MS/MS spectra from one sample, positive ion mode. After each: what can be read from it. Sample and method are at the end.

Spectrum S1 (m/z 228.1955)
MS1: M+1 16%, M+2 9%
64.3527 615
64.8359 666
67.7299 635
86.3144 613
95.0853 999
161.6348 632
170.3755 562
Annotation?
Composition C13H26NO2+; not identified further. This scan alone may not settle the call. Some main peaks are unassigned, so the spectrum may be mixed. Retention time: 12.5 min. CE 50.

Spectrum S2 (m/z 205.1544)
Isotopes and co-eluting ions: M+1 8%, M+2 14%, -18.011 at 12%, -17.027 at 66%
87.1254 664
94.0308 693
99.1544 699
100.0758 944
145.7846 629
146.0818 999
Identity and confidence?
C9H21N2O3+; most likely C9H20N2O3 as [M+H]+. No structure assigned. Some main peaks are unassigned, so the spectrum may be mixed. Retention time: 12.5 min. CE 50.

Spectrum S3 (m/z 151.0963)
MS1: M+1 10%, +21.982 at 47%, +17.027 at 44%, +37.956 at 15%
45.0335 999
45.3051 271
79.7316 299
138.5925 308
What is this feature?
Tentatively Triethylene glycol, OCCOCCOCCO (C6H14O4, [M+H]+). This scan alone may not settle the call. Retention time: 12.5 min. CE 50.
Assigned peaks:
45.0335: C2H5O+ (C4H10O3 lost)
Structure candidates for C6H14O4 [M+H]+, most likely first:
0.58 Triethylene glycol, OCCOCCOCCO
0.05 1-[1-(1-hydroxyethoxy)ethoxy]ethanol, CC(O)OC(C)OC(C)O
0.37 none of these

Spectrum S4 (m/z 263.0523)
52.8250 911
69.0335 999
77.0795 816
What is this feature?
Tentative composition C6H16O9P+. This scan alone may not settle the call. Some main peaks are unassigned, so the spectrum may be mixed. Retention time: 12.5 min. CE 50.

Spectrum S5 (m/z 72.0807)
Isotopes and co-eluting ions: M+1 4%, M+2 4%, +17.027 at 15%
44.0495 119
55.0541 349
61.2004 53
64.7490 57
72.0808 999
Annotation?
C4H10N+; most likely C4H9N as [M+H]+. No structure assigned. Retention time: 12.5 min. CE 50.
Assigned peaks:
72.0808: C4H10N+ precursor
55.0541: C4H7+ (NH3 lost)
44.0495: C2H6N+ (C2H4 lost)
Structure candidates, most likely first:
0.22 Pyrrolidine, C1CCNC1 as [M+H]+
0.03 1-aminobutan-2-ol, CCC(O)CN as [M+H-H2O]+
0.75 none of these

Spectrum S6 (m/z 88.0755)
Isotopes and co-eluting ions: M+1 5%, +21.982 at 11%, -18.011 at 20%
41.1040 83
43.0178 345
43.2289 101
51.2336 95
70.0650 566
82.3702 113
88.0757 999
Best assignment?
C4H10NO+; most likely C4H9NO as [M+H]+. No structure assigned. Retention time: 12.5 min. CE 50.
Assigned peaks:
88.0757: C4H10NO+ precursor
70.0650: C4H8N+ (H2O lost)
43.0178: C2H3O+ (C2H7N lost)
Structure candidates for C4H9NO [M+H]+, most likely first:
0.24 Dimethylacetamide, CC(=O)N(C)C
0.07 3-aminobutan-2-one, CC(=O)C(C)N
0.04 pyrrolidin-3-ol, OC1CCNC1
0.03 2-(1-Aziridinyl)ethanol, OCCN1CC1
0.62 none of these

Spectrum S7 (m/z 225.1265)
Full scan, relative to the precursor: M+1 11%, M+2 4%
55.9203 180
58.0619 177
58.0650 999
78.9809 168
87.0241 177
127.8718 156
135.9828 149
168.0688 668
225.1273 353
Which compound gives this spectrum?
Composition C8H21N2O3S+; not identified further. This scan alone may not settle the call. Retention time: 12.5 min. CE 50.
Assigned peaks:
225.1273: C8H21N2O3S+ precursor
168.0688: C5H14NO3S+ (C3H7N lost)
58.0650: C3H8N+ (C5H13NO3S lost)
Structure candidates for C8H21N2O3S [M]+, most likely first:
0.30 3-aminopropyl-dimethyl-(3-sulfopropyl)azanium, C[N+](C)(CCCN)CCCS(=O)(=O)O
0.70 none of these

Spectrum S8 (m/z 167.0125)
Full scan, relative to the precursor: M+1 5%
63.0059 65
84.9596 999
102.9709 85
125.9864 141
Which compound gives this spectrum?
Reads as inorganic or metal-containing ion. Retention time: 12.5 min. CE 50.

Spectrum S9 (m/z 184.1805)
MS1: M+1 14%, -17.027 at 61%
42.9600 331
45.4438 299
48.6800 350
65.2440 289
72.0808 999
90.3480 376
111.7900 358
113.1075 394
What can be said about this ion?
Tentative composition C10H22N3+. Some main peaks are unassigned, so the spectrum may be mixed. Retention time: 12.5 min. CE 50.

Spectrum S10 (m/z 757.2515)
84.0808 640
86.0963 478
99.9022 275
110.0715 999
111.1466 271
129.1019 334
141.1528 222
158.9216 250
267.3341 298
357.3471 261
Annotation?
Fragments with one fitting formula: 129.1019 C6H13N2O+, 110.0715 C5H8N3+, 86.0963 C5H12N+, 84.0808 C5H10N+. The spectrum may be mixed. Retention time: 12.5 min. CE 50.

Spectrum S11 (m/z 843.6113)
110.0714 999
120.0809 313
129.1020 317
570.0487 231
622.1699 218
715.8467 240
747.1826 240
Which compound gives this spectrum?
Fragments with one fitting formula: 129.1020 C6H13N2O+, 120.0809 C8H10N+, 110.0714 C5H8N3+. The spectrum may be mixed. Retention time: 12.5 min. CE 50.

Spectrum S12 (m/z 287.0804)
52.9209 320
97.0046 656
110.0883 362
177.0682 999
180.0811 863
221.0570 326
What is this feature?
Tentative composition C9H21O6P2+. This scan alone may not settle the call. Retention time: 12.5 min. CE 50.

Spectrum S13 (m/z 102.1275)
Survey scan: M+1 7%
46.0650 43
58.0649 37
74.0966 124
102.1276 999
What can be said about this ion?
Likely Triethylamine, CCN(CC)CC (C6H15N, [M+H]+). Likely class: Organonitrogen compounds. Retention time: 12.5 min. CE 50.
Assigned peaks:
102.1276: C6H16N+ precursor
74.0966: C4H12N+ (C2H4 lost)
58.0649: C3H8N+ (C3H8 lost)
46.0650: C2H8N+ (C4H8 lost)
Structure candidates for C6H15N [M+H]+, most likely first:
0.71 Triethylamine, CCN(CC)CC
0.29 none of these

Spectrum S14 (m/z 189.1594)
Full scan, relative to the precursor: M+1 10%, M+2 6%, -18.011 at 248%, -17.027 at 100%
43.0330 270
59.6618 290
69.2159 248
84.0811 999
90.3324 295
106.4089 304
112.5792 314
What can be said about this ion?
Composition C9H21N2O2+; not identified further. This scan alone may not settle the call. Some main peaks are unassigned, so the spectrum may be mixed. Retention time: 12.5 min. CE 50.

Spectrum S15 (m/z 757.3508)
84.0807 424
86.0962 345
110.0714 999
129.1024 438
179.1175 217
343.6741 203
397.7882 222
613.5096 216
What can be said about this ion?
Fragments with one fitting formula: 129.1024 C6H13N2O+, 110.0714 C5H8N3+, 86.0962 C5H12N+, 84.0807 C5H10N+. The spectrum may be mixed. Retention time: 12.5 min. CE 50.

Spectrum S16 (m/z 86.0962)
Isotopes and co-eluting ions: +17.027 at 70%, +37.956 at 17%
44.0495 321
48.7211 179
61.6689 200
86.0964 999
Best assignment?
Composition C5H12N+; not identified further. This scan alone may not settle the call. Retention time: 12.5 min. CE 50.

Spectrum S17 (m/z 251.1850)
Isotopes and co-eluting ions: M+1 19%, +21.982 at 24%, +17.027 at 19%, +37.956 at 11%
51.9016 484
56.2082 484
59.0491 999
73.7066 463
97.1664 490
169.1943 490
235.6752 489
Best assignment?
Composition C12H27O5+; not identified further. Some main peaks are unassigned, so the spectrum may be mixed. Retention time: 12.5 min. CE 50.

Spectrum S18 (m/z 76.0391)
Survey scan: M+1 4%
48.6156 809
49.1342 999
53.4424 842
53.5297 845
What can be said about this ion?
Tentative composition C2H6NO2+. May be an in-source fragment. Some main peaks are unassigned, so the spectrum may be mixed. Retention time: 12.5 min. CE 50.

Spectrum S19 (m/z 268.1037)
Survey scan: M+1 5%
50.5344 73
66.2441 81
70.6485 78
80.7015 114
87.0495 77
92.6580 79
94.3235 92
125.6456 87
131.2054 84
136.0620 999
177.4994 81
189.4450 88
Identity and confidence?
Composition C10H14N5O4+; not identified further. This scan alone may not settle the call. Retention time: 12.5 min. CE 50.
Assigned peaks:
136.0620: C5H6N5+ (C5H8O4 lost)
Structure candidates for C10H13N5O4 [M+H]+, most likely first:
0.14 2-(hydroxymethyl)-5-(2-imino-1H-purin-9-yl)oxolane-3,4-diol, N=c1nc2c(c[nH]1)ncn2C1OC(CO)C(O)C1O
0.04 Adenosine, Nc1ncnc2c1ncn2C1OC(CO)C(O)C1O
0.04 2-(6-aminopurin-9-yl)oxane-3,4,5-triol, Nc1ncnc2c1ncn2C1OCC(O)C(O)C1O
0.78 none of these

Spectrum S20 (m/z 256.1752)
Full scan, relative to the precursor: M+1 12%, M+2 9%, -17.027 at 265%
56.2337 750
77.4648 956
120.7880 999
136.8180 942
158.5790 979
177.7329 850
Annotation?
Composition C10H26NO6+; not identified further. This ion alone may not settle the call. Some main peaks are unassigned, so the spectrum may be mixed. Retention time: 12.5 min. CE 50.

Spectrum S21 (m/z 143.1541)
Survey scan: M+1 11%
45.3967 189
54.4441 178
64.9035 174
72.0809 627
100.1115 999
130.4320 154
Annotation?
Composition C8H19N2+; not identified further. Retention time: 12.5 min. CE 50.
Assigned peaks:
100.1115: C6H14N+ (C2H5N lost)
72.0809: C4H10N+ (C4H9N lost)

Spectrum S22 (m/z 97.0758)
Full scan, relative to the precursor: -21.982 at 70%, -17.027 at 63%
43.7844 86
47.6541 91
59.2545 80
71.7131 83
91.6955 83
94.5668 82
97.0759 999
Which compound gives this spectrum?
Composition C5H9N2+; not identified further. This scan alone may not settle the call. Retention time: 12.5 min. CE 50.

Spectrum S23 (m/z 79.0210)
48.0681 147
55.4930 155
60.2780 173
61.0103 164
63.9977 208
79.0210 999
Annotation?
C2H7OS+; most likely C2H6OS as [M+H]+. No structure assigned. Retention time: 12.5 min. CE 50.

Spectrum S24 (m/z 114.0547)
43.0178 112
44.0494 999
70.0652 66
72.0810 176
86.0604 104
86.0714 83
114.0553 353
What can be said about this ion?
Composition C5H8NO2+; not identified further. The spectrum may be mixed. Retention time: 12.5 min. CE 50.
Assigned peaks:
114.0553: C5H8NO2+ precursor
86.0604: C4H8NO+ (CO lost)
70.0652: C4H8N+ (CO2 lost)
44.0494: C2H6N+ (C3H2O2 lost)
43.0178: C2H3O+ (C3H5NO lost)
Structure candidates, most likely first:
0.27 N-acetylalanine, CC(=O)NC(C)C(=O)O as [M+H-H2O]+
0.04 1-methylpyrrole-2,4-diol, Cn1cc(O)cc1O as [M+H]+
0.69 none of these

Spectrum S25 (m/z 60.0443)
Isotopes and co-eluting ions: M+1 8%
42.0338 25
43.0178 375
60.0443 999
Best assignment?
Composition C2H6NO+; not identified further. Likely class: Carboximidic acids and derivatives. Retention time: 12.5 min. CE 50.
Assigned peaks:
60.0443: C2H6NO+ precursor
43.0178: C2H3O+ (NH3 lost)
42.0338: C2H4N+ (H2O lost)

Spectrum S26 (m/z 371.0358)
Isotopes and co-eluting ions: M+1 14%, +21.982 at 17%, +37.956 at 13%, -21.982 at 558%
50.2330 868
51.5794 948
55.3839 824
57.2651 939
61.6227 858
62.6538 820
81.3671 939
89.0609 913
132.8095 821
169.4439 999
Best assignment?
Composition C10H13N4NaO8P+; not identified further. This scan alone may not settle the call. Some main peaks are unassigned, so the spectrum may be mixed. Retention time: 12.5 min. CE 50.

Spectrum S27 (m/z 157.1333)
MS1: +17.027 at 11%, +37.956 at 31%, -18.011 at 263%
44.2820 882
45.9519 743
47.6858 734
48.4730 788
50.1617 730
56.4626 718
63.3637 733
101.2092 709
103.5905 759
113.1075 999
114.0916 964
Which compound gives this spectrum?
C8H17N2O+; most likely C8H16N2O as [M+H]+. No structure assigned. Some main peaks are unassigned, so the spectrum may be mixed. Retention time: 12.5 min. CE 50.

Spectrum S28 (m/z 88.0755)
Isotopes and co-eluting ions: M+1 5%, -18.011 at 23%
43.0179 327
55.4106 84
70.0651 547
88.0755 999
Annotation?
C4H10NO+; most likely C4H9NO as [M+H]+. No structure assigned. Retention time: 12.5 min. CE 50.
Assigned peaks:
88.0755: C4H10NO+ precursor
70.0651: C4H8N+ (H2O lost)
43.0179: C2H3O+ (C2H7N lost)
Structure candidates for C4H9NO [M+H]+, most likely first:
0.24 Dimethylacetamide, CC(=O)N(C)C
0.07 3-aminobutan-2-one, CC(=O)C(C)N
0.04 pyrrolidin-3-ol, OC1CCNC1
0.03 2-(1-Aziridinyl)ethanol, OCCN1CC1
0.62 none of these

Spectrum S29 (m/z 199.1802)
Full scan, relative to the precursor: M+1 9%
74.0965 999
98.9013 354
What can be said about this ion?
Composition C11H23N2O+; not identified further. This scan alone may not settle the call. Retention time: 12.5 min. CE 50.
Assigned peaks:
74.0965: C4H12N+ (C7H11NO lost)
Structure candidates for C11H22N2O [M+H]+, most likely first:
0.23 3-cyclohexyl-1,1-diethylurea, CCN(CC)C(=O)NC1CCCCC1
0.77 none of these

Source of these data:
MS platform: Thermo Orbitrap Exploris 240
Run type: pooled QC
Run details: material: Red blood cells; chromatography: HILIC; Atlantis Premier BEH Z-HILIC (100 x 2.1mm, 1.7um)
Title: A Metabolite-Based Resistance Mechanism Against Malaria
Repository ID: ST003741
